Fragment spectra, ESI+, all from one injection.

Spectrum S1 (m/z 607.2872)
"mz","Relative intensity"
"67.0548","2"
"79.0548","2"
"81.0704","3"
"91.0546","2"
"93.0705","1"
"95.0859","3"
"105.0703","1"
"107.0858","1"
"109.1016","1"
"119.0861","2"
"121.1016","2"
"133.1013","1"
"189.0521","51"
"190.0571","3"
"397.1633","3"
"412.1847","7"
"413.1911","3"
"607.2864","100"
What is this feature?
Fragments with one fitting formula: 95.0859 C7H11+, 81.0704 C6H9+. Energy setting: 27.5.

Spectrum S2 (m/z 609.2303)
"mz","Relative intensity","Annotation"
"109.1016","1","C8H13+"
"137.0962","2","C9H13O+"
"165.0911","2","C10H13O2+"
"191.0706","1","C11H11O3+"
"234.0854","1",""
"363.1204","1","C20H20NaO5+"
"367.1144","1","C19H20NaO6+"
"379.1139","1",""
"381.1280","1",""
"382.1378","2",""
"383.1469","1","C20H24NaO6+"
"394.1382","2","C21H23NaO6+•"
"397.1251","5","C20H22NaO7+"
"411.1451","1","C23H23O7+"
"412.1487","7","C21H25NaO7+•"
"413.1552","2",""
"579.2200","1","C30H36NaO10+ loss of CH2O"
"609.2291","100","precursor"
Annotation?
Tentatively COc1cc(C(O)C(CO)Oc2c(OC)cc(C3Oc4c(OC)cc(CCCO)cc4C3CO)cc2OC)ccc1O (C31H38O11, [M+Na]+). Energy setting: 27.5.
Structure candidates for C31H38O11 [M+Na]+, most likely first: COc1cc(C(O)C(CO)Oc2c(OC)cc(C3Oc4c(OC)cc(CCCO)cc4C3CO)cc2OC)ccc1O 0.55 | COc1cc(CC2COC(c3cc(OC)c(OC(CO)C(O)c4ccc(O)c(OC)c4)c(OC)c3)C2CO)ccc1O 0.09 | COc1ccc(C(O)C(CO)Oc2c(OC)cc(C3Oc4c(OC)cc(CCCO)cc4C3CO)cc2OC)cc1O 0.06 | COc1cc(C(O)C(CO)Oc2c(OC)cc(C3OC(CO)c4cc(CCCO)cc(OC)c43)cc2OC)ccc1O 0.05 | none of these 0.25

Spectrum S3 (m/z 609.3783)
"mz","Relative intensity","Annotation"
"57.0707","9","C4H9+"
"79.0549","25","C6H7+"
"85.0654","10","C5H9O+"
"91.0545","16","C7H7+"
"93.0704","49","C7H9+"
"107.0859","36","C8H11+"
"135.1169","32","C10H15+"
"137.0598","7","C8H9O2+"
"153.0547","27","C8H9O3+"
"169.0497","19","C8H9O4+"
"207.1017","12","C12H15O3+"
"225.1121","100","C12H17O4+"
"237.1121","10","C13H17O4+"
"251.1644","11","C15H23O3+"
"275.1639","21","C17H23O3+"
"359.2218","8","C22H31O4+"
"457.2587","9","C27H37O6+"
"609.3782","12","precursor"
What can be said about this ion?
Best ion formula, uncertain: C37H53O7+. Energy setting: 27.5.

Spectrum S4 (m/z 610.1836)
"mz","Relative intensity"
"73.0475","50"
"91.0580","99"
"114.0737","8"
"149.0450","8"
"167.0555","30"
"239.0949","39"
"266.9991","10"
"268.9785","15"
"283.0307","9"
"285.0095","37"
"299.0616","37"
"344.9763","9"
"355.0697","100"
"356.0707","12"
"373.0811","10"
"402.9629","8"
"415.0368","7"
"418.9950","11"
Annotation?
Reads as siloxane background ion. Energy setting: 27.5.

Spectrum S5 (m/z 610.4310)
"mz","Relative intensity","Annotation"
"55.0551","12","C4H7+"
"67.0550","28","C5H7+"
"69.0343","9","C4H5O+"
"69.0707","11","C5H9+"
"79.0549","33","C6H7+"
"81.0342","15","C5H5O+"
"81.0705","30","C6H9+"
"91.0546","41","C7H7+"
"93.0704","98","C7H9+"
"95.0860","26","C7H11+"
"105.0702","26","C8H9+"
"107.0859","100","C8H11+"
"109.1015","13","C8H13+"
"119.0857","14","C9H11+"
"121.1013","13","C9H13+"
"131.0857","10","C10H11+"
"133.1014","11","C10H13+"
"135.1169","59","C10H15+"
What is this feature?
C34H60NO8+; most likely C34H56O8 as [M+NH4]+. No structure assigned. Energy setting: 27.5.

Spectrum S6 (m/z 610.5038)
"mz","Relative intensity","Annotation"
"67.0550","80","C5H7+"
"69.0706","30","C5H9+"
"79.0548","49","C6H7+"
"81.0706","100","C6H9+"
"83.0863","22","C6H11+"
"91.0540","28","C7H7+"
"93.0704","58","C7H9+"
"95.0860","93","C7H11+"
"105.0703","48","C8H9+"
"107.0859","46","C8H11+"
"109.1016","52","C8H13+"
"119.0860","22","C9H11+"
"121.1015","42","C9H13+"
"133.1013","52","C10H13+"
"135.1170","28","C10H15+"
"225.1117","23","C12H17O4+"
"261.2220","27","C18H29O+"
"279.2317","52","C18H31O2+"
Annotation?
Tentatively the lipid FA 36:4;O4 (C36H64O6, [M+NH4]+). Energy setting: 27.5.

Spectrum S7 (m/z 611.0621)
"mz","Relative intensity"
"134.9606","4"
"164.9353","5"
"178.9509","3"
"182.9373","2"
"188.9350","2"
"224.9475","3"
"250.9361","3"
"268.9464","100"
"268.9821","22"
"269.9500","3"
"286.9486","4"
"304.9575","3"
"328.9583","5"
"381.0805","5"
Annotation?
Reads as inorganic or metal-containing ion. Energy setting: 27.5.

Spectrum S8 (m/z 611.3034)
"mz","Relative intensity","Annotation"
"55.0551","5","C4H7+"
"67.0549","2","C5H7+"
"69.0707","2","C5H9+"
"79.0549","2","C6H7+"
"83.0862","7","C6H11+"
"91.0579","2",""
"97.1016","5","C7H13+"
"107.0860","2","C8H11+"
"111.0809","2","C7H11O+"
"125.0962","6","C8H13O+"
"189.1115","3","C9H17O4+"
"197.0791","3","C8H14NaO4+"
"211.0941","6","C9H16NaO4+"
"213.1123","2","C11H17O4+"
"227.1274","3","C12H19O4+"
"423.1988","9","C20H32NaO8+"
"437.2151","5","C21H34NaO8+"
"611.3024","100","precursor"
What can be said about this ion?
Best ion formula, uncertain: C29H48NaO12+. Energy setting: 27.5.

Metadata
Species named by the depositors: Callistemon rigidus
Acquired on: Q Exactive
Data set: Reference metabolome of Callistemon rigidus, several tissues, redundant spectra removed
